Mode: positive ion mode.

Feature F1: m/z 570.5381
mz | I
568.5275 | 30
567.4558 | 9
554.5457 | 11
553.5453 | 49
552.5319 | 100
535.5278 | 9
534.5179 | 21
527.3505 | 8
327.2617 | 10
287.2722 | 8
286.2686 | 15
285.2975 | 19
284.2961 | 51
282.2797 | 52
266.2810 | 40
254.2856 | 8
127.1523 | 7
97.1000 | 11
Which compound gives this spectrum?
Losses from the precursor: 2 H2O to 534.5179. By mass alone: 97.1000 C7H13+. RT 9.8 min.

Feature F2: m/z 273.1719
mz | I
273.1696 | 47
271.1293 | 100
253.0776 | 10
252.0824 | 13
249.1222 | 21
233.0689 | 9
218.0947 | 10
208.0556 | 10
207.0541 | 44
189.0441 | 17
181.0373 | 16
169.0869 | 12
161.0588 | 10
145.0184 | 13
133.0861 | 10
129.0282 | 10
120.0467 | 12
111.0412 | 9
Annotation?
No confident match or formula. RT 2.9 min.

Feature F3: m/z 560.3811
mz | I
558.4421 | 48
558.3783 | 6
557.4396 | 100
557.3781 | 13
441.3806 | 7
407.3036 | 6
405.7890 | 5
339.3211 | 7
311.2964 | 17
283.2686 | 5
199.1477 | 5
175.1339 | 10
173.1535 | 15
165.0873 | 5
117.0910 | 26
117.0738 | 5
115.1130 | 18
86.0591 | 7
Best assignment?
By mass alone: 117.0910 C6H13O2+, 86.0591 C4H8NO+. RT 8.6 min.

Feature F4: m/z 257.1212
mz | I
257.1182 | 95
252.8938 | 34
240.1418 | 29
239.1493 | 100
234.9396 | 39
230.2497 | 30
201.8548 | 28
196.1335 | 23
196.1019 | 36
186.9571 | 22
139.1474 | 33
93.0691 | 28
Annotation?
By mass alone: 139.1474 C10H19+, 93.0691 C7H9+. RT 1.9 min.

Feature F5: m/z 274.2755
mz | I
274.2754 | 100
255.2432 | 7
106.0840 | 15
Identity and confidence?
Tentative composition C16H36NO2+. This scan alone may not settle the call. RT 10.5 min.

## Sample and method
Source: Homo sapiens
Mass spectrometer: maXis impact HD
Method: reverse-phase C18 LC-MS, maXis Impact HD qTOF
Extract: 90% ethanol-water
Material: stool (fecal swab)
Data set: American Gut Phase 1 - Metabolomics
